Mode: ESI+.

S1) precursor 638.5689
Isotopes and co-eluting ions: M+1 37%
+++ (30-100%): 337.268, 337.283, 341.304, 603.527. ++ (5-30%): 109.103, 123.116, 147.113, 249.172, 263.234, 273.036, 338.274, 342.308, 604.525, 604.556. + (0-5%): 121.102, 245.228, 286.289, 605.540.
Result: Best ion formula, uncertain: C39H76NO5+. Observed at 5.5 min. CE 20.

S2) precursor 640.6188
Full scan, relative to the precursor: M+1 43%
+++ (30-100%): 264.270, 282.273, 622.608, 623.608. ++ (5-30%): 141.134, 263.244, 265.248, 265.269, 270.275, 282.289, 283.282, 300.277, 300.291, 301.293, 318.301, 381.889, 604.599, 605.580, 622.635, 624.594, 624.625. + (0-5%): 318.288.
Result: Composition C40H82NO4+; not identified further. A better scan would help confirm this. Observed at 5.6 min. CE 20.

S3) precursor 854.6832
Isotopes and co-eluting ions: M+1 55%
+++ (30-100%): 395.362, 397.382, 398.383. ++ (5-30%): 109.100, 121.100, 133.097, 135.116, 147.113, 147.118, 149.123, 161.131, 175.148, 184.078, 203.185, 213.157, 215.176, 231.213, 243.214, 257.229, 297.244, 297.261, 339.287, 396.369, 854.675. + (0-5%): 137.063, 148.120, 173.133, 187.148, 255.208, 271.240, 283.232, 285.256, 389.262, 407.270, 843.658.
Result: Best ion formula, uncertain: C53H92NO7+. A better scan would help confirm this. Much of the strong signal is not assigned to this ion. Observed at 5.6 min. CE 20.

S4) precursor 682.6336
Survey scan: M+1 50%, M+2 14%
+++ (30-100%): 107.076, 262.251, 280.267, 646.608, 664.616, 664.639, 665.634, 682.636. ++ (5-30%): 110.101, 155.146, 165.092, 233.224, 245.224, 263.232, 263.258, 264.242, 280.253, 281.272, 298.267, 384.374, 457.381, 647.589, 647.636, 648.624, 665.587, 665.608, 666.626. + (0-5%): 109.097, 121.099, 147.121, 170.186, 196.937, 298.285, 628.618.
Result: Best ion formula, uncertain: C42H84NO5+. Observed at 5.7 min. CE 20.

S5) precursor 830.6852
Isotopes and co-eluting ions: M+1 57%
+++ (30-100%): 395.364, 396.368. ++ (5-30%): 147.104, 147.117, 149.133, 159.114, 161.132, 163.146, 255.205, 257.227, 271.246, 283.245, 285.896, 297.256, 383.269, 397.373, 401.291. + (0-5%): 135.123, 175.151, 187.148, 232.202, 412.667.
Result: Composition C51H92NO7+; not identified further. A better scan would help confirm this. Observed at 5.9 min. CE 20.

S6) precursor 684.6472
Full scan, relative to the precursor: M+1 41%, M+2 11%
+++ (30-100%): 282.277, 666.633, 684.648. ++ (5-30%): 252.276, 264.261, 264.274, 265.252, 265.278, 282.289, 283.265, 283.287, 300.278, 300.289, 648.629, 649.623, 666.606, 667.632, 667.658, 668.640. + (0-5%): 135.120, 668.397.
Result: Composition C42H86NO5+; not identified further. A better scan would help confirm this. Observed at 5.9 min. CE 20.

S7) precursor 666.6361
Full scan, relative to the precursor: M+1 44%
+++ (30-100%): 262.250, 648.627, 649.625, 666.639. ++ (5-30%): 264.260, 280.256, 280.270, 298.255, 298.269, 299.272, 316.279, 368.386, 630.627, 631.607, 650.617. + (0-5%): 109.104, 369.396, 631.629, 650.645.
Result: Composition C42H84NO4+; not identified further. A better scan would help confirm this. Observed at 5.9 min. CE 20.

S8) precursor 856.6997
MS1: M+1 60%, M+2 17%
+++ (30-100%): 397.382 [C29H49+], 398.386. ++ (5-30%): 135.117, 147.118 [C11H15+], 161.131 [C12H17+].
Result: [M+NH4]+ of C53H90O7; a weak lead is CCCCCC=CCC=CCCCCCCCC(=O)OCC1OC(OC2CCC3(C)C(=CCC4C3CCC3(C)C(C(C)CCC(CC)C(C)C)CCC43)C2)C(O)C(O)C1O or something close to it. Class: Steroids and steroid derivatives. Estimated probability 0.63. Observed at 5.9 min. CE 20.
Chance of each structure for C53H90O7 [M+NH4]+: CCCCCC=CCC=CCCCCCCCC(=O)OCC1OC(OC2CCC3(C)C(=CCC4C3CCC3(C)C(C(C)CCC(CC)C(C)C)CCC43)C2)C(O)C(O)C1O, p=63% | CCCCCC=CCC=CCCCCCCCC(=O)OC1C(O)C(CO)OC(OC2CCC3(C)C(=CCC4C3CCC3(C)C(C(C)CCC(CC)C(C)C)CCC43)C2)C1O, p=9% | none of these, p=28%

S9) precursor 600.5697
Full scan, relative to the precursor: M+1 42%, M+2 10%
+++ (30-100%): 121.065 [C8H9O+], 138.091 [C8H12NO+], 600.570 [precursor]. ++ (5-30%): 122.067.
Result: [M+H]+ of C40H73NO2; a weak lead is N-[2-(4-hydroxyphenyl)ethyl]dotriacontanamide, CCCCCCCCCCCCCCCCCCCCCCCCCCCCCCCC(=O)NCCc1ccc(O)cc1 or something close to it. Class: Phenols. Estimated probability 0.69. Observed at 6.0 min. CE 20.
Chance of each structure for C40H73NO2 [M+H]+: N-[2-(4-hydroxyphenyl)ethyl]dotriacontanamide, CCCCCCCCCCCCCCCCCCCCCCCCCCCCCCCC(=O)NCCc1ccc(O)cc1, p=69% | none of these, p=31%

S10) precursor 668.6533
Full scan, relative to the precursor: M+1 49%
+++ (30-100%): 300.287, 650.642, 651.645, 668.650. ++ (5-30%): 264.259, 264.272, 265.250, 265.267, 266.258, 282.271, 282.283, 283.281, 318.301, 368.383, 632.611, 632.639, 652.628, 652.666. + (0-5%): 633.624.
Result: Composition C42H86NO4+; not identified further. A better scan would help confirm this. Observed at 6.1 min. CE 20.

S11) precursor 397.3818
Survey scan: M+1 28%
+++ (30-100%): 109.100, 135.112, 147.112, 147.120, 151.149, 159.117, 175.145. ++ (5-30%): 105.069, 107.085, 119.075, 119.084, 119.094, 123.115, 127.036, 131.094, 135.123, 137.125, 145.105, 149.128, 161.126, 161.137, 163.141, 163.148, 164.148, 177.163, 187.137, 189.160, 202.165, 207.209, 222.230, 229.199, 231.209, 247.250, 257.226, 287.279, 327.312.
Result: Best ion formula, uncertain: C29H49+. Possibly formed in the source. Much of the strong signal is not assigned to this ion. Observed at 6.2 min. CE 20.

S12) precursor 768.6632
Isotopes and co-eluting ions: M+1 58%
+++ (30-100%): 151.075 [C9H11O2+]. ++ (5-30%): 109.101 [C8H13+], 121.099, 123.116, 135.116, 137.133 [C10H17+], 149.131, 152.080, 163.146, 177.162, 191.104, 205.121 [C13H17O2+]. + (0-5%): 107.083, 161.133 [C12H17+], 191.179 [C14H23+].
Result: Best ion formula, uncertain: C53H86NO2+. A better scan would help confirm this. Estimated probability 0.76. Observed at 6.2 min. CE 20.

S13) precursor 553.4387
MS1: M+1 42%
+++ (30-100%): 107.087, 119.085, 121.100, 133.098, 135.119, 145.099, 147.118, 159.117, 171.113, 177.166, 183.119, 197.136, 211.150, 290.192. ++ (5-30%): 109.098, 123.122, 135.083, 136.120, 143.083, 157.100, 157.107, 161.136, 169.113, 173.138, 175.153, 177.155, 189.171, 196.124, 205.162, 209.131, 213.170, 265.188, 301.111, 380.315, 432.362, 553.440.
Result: Composition C40H57O+; not identified further. Much of the strong signal is not assigned to this ion. Observed at 6.4 min. CE 20.

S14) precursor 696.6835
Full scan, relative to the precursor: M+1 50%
+++ (30-100%): 264.272, 282.277, 300.288 [C18H38NO2+], 678.679 [C44H88NO3+ (H2O lost)], 679.679, 696.692 [precursor]. ++ (5-30%): 217.036, 264.260, 265.251 [C18H33O+], 265.268, 283.276, 301.289, 318.284, 338.275, 396.416, 397.348, 503.452, 660.664 [C44H86NO2+ (2 H2O lost)], 661.677, 680.678. + (0-5%): 282.240, 318.307, 319.296, 397.417.
Result: C44H90NO4+; most likely C44H89NO4 as [M+H]+. No structure assigned. A better scan would help confirm this. Estimated probability 0.77. Observed at 6.6 min. CE 20.

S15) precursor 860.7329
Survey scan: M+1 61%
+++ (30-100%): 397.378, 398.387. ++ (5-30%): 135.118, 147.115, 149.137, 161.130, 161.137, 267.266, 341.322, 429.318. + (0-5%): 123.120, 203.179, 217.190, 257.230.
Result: Composition C53H98NO7+; not identified further. A better scan would help confirm this. Much of the strong signal is not assigned to this ion. Observed at 6.6 min. CE 20.

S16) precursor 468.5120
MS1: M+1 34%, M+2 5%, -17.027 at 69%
+++ (30-100%): 451.486 [C31H63O+ (NH3 lost)], 452.483 [C30H62NO+ (CH4 lost)]. ++ (5-30%): 111.115, 418.809, 452.516, 453.466, 453.494, 454.448. + (0-5%): 125.132 [C9H17+], 133.092, 139.141.
Result: Composition C31H66NO+; not identified further. A better scan would help confirm this. Estimated probability 0.93. Observed at 6.8 min. CE 20.

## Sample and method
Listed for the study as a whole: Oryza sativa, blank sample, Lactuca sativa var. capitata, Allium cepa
Instrument: Waters Xevo G2 Q-Tof
This injection: tissue: leaf, stem; organism: Allium fistulosum; growth med: soil (promix and vermiculite); cultivar: Kujou futonegi
Title: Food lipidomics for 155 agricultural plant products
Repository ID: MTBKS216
